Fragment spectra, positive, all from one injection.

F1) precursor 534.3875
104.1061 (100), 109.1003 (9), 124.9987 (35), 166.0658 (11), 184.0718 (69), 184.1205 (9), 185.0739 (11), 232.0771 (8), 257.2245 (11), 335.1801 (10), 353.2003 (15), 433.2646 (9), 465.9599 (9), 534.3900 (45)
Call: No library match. No formula scored well. Low-mass fragments fit 109.1003 C8H13+, 104.1061 C5H14NO+. Eluted at 593 s.

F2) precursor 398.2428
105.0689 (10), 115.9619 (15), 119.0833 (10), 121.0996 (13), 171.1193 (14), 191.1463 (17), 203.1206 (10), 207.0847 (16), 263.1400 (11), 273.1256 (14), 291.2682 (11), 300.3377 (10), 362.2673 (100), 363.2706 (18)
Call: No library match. No formula scored well. Losses from the precursor: HCl to 362.2673. Low-mass fragments fit 105.0689 C8H9+. Eluted at 518 s.

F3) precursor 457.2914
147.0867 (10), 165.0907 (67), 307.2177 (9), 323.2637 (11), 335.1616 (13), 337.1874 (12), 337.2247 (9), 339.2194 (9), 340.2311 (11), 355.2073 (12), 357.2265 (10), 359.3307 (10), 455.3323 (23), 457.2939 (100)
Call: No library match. No formula scored well. Eluted at 622 s.

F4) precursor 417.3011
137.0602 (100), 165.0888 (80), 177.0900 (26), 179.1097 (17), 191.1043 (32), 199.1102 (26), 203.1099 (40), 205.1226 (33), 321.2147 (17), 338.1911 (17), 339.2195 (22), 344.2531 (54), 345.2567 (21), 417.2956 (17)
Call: Tentative composition C26H41O4+. A better scan would help confirm this. Some main peaks are unassigned, so the spectrum may be mixed. Eluted at 623 s.

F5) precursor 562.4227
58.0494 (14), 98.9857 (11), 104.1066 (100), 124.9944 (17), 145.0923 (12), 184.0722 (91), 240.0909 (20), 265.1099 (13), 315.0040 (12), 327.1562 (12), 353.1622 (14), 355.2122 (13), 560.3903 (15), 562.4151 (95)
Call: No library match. Candidate ion formulas, none certain: C30H61NO6P+ 0.23. Low-mass fragments fit 104.1066 C5H14NO+. Eluted at 653 s.

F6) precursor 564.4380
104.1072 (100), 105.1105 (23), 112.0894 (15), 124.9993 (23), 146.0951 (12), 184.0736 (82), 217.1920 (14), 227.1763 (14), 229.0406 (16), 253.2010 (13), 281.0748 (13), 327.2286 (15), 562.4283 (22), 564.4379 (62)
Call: Tentatively the lipid LPC O-22:1 (C30H62NO6P, [M+H]+). Eluted at 701 s.

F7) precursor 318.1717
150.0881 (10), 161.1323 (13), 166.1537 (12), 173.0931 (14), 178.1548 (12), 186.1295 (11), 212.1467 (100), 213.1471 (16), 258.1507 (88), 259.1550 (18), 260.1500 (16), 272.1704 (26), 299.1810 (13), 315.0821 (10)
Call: Tentative composition C18H24NO4+. A better scan would help confirm this. Eluted at 385 s.

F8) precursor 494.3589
98.9858 (10), 109.1001 (9, C8H13+), 123.1188 (9), 124.0823 (9), 125.0006 (10), 183.2298 (9), 223.1318 (9, C13H19O3+), 322.3475 (100, C22H44N+), 323.3491 (28), 324.3725 (10), 340.3533 (25), 420.3318 (11), 476.3588 (11), 494.3580 (14, C25H53NO6P+ precursor)
Call: Tentative composition C25H53NO6P+. Eluted at 680 s.

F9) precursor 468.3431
140.0644 (15), 155.0096 (24, C3H8O5P+), 292.7454 (12), 294.3144 (100, C20H40N+), 295.3216 (29), 295.7561 (14), 312.3275 (16), 313.3331 (12), 327.3388 (15), 339.2211 (34), 357.2367 (21, C16H38O6P+), 393.2733 (13, C20H42O5P+ (loss of C3H9NO)), 425.2983 (13, C21H46O6P+ (loss of C2H5N)), 466.3299 (23)
Call: Tentative composition C23H51NO6P+. Eluted at 615 s.

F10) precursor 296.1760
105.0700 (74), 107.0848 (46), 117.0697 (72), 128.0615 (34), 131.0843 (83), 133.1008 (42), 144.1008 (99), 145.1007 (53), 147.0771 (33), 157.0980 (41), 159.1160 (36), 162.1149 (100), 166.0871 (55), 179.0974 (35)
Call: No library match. No formula scored well. Low-mass fragments fit 159.1160 C12H15+, 145.1007 C11H13+, 133.1008 C10H13+, 117.0697 C9H9+, 107.0848 C8H11+, 105.0700 C8H9+. Eluted at 437 s.

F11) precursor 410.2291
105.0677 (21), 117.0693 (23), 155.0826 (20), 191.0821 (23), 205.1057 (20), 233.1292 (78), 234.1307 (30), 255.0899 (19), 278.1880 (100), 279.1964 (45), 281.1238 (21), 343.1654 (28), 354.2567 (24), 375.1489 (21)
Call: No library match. No formula scored well. Losses from the precursor: C5H8O4 to 278.1880. Low-mass fragments fit 117.0693 C9H9+. Eluted at 347 s.

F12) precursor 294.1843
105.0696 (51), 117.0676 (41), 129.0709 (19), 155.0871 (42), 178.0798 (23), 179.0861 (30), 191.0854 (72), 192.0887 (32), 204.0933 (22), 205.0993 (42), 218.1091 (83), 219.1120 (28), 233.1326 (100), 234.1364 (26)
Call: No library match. Candidate ion formulas, none certain: C20H24NO+ 0.94. Top candidate: [M+H]+ of C20H23NO. Under C20H24NO+: assigned ions: 233.1326 C18H17+, 205.0993 C16H13+, 191.0854 C15H11+, 105.0696 C8H9+. Eluted at 375 s.

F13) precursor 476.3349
91.0454 (10), 135.1121 (10), 137.0956 (17, C9H13O+), 162.1392 (7), 165.0896 (100, C10H13O2+), 166.0941 (16), 173.1322 (7, C13H17+), 210.9681 (7), 231.2580 (7), 245.0252 (7), 247.2081 (7), 257.1603 (9), 276.0631 (7), 300.9127 (8)
Call: Tentative composition C28H46NO5+. Eluted at 612 s.

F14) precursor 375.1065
121.0617 (4), 183.0296 (4), 211.0232 (8, C9H7O6+), 299.0520 (5, C16H11O6+ (loss of C3H8O2)), 302.0398 (9), 313.2126 (4), 317.0629 (5, C16H13O7+ (loss of C3H6O)), 327.0484 (13, C17H11O7+ (loss of C2H8O)), 330.0399 (10), 331.2210 (4), 345.0598 (100, C17H13O8+ (loss of C2H6)), 346.0623 (20), 360.0847 (14, C18H16O8+•), 375.1046 (18, C19H19O8+ precursor)
Call: Ion C19H19O8+, likely [M+H]+ of C19H18O8; structure open. Likely class: Flavonoids. Eluted at 343 s.

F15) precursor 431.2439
147.0805 (100, C10H11O+), 159.0820 (19), 171.0800 (45, C12H11O+), 173.0955 (80, C12H13O+), 225.1271 (46, C16H17O+), 226.1333 (36, C16H18O+•), 227.1414 (20, C16H19O+), 237.1259 (21, C17H17O+), 239.1407 (19, C17H19O+), 263.1431 (20), 265.1572 (23, C19H21O+), 277.1574 (21), 305.1529 (19), 323.1633 (19)
Call: Likely Budesonide, CCCC1OC2CC3C4CCC5=CC(=O)C=CC5(C)C4C(O)CC3(C)C2(C(=O)CO)O1 or a close isomer (C25H34O6, [M+H]+). Eluted at 429 s.
Structure candidates for C25H34O6 [M+H]+, most likely first: 0.31 Budesonide, CCCC1OC2CC3C4CCC5=CC(=O)C=CC5(C)C4C(O)CC3(C)C2(C(=O)CO)O1; 0.11 CCCC1OCC2(O)C(=O)C3(C)CC(O)C4C(CCC5=CC(=O)C=CC54C)C3CC2O1; 0.08 CCCC1OC2CC3C4CCC5=CC(=O)C=CC5(C)C4C(O)CC3(C)C(=O)C2(CO)O1; 0.07 CCCC1OC2(CC3C4CCC5=CC(=O)C=CC5(C)C4C(O)CC3(C)C2C(=O)CO)O1; 0.04 CC12C=CC(=O)C=C1CCC1C2C(O)CC2(C)C1CC1OCCCCOC12C(=O)CO; 0.39 none of these

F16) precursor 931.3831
186.0905 (4, C12H12NO+), 229.1480 (6), 299.1322 (5), 455.2032 (6), 477.1884 (100), 477.3293 (6), 478.1876 (38), 479.2028 (11), 495.1965 (20), 496.2017 (6), 519.2292 (6), 677.3591 (5), 702.2712 (6), 710.7829 (5)
Call: Tentative composition C50H55N6O12+. Another ion of the same compound would help confirm this. Eluted at 378 s.

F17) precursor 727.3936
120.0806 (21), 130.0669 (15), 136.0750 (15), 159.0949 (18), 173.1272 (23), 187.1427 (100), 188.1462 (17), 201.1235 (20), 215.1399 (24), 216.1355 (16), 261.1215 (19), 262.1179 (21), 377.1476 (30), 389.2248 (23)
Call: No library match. No formula scored well. Low-mass fragments fit 120.0806 C8H10N+. Eluted at 313 s.

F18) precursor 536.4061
104.1064 (100, C5H14NO+), 184.0729 (58, C5H15NO4P+), 225.1705 (9), 226.0871 (9), 265.9784 (9), 284.1003 (9), 301.0957 (10), 321.1312 (12), 337.1989 (10), 382.2357 (9, C17H37NO6P+), 427.7440 (9), 478.2220 (9), 478.2550 (11), 536.4063 (36, C28H59NO6P+ precursor)
Call: Tentative composition C28H59NO6P+. Eluted at 634 s.
Structure candidates for C28H58NO6P [M+H]+, most likely first: 0.15 CCCCCCCCCCCCCCCCCCOCC(CP(=O)([O-])OCC[N+](C)(C)C)OC(C)=O; 0.85 none of these

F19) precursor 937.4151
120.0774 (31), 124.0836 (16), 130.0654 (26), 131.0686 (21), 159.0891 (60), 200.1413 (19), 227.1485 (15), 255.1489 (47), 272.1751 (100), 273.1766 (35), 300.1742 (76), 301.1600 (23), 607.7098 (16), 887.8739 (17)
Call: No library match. No formula scored well. Low-mass fragments fit 130.0654 C9H8N+. Eluted at 433 s.

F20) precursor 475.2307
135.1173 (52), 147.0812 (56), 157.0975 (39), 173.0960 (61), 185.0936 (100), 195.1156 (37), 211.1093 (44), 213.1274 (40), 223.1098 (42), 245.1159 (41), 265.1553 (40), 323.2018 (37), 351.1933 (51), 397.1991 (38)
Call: Tentative composition C26H35O8+. Eluted at 347 s.

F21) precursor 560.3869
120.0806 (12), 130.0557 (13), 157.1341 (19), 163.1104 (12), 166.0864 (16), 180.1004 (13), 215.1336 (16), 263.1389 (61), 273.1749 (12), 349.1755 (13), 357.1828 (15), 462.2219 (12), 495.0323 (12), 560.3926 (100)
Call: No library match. No formula scored well. Low-mass fragments fit 120.0806 C8H10N+. Eluted at 317 s.

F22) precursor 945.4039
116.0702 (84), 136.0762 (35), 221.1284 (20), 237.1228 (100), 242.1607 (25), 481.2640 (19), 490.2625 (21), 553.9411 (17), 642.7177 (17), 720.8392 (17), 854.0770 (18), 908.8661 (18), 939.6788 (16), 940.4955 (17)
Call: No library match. No formula scored well. Low-mass fragments fit 136.0762 C8H10NO+, 116.0702 C5H10NO2+. Eluted at 387 s.

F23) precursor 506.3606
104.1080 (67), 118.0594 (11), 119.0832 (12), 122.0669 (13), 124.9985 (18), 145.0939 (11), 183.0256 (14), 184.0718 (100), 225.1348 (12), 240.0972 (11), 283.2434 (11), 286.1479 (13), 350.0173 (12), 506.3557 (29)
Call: Composition C26H53NO6P+; not identified further. Eluted at 541 s.

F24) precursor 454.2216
105.0699 (18, C8H9+), 117.0698 (37, C9H9+), 155.0847 (17, C12H11+), 178.0761 (5), 179.0844 (9, C14H11+), 191.0852 (35, C15H11+), 204.0921 (8), 205.1001 (12, C16H13+ (*C=C1c2ccccc2CCc2ccccc21)), 218.1071 (16, C17H14+•), 233.1316 (100, C18H17+ (*CCC=C1c2ccccc2CCc2ccccc21)), 234.1348 (21), 278.1894 (89, C20H24N+), 279.1936 (22), 454.2209 (8, C26H32NO6+ precursor)
Call: [M+H]+ of C26H31NO6, probably C[N+](C)(CCC=C1c2ccccc2CCc2ccccc21)C1OC(C(=O)[O-])C(O)C(O)C1O. Eluted at 326 s.
Structure candidates for C26H31NO6 [M+H]+, most likely first: 0.76 C[N+](C)(CCC=C1c2ccccc2CCc2ccccc21)C1OC(C(=O)[O-])C(O)C(O)C1O; 0.24 none of these

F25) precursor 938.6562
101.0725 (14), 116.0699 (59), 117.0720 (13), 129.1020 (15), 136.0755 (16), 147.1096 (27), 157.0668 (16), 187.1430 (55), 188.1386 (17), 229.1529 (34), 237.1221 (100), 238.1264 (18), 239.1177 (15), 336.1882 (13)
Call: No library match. No formula scored well. Low-mass fragments fit 116.0699 C5H10NO2+. Eluted at 326 s.

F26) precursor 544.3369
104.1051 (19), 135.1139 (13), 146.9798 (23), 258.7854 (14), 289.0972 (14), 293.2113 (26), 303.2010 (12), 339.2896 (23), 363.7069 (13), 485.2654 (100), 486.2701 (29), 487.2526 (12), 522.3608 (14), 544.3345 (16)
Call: Tentative composition C26H52NNaO7P+. Eluted at 563 s.

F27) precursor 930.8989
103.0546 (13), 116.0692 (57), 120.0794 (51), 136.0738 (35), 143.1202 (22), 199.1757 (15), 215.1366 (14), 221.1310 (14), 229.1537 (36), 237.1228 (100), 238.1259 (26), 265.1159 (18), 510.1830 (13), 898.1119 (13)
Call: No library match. No formula scored well. Low-mass fragments fit 116.0692 C5H10NO2+, 103.0546 C8H7+. Eluted at 395 s.

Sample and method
The study covers: Homo sapiens, Rattus norvegicus
Instrument: maXis
Preparation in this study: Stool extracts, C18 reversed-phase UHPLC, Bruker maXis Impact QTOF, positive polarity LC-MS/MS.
Method: C18 RP-UHPLC, positive mode, Bruker maXis Impact
Material: stool
Dataset: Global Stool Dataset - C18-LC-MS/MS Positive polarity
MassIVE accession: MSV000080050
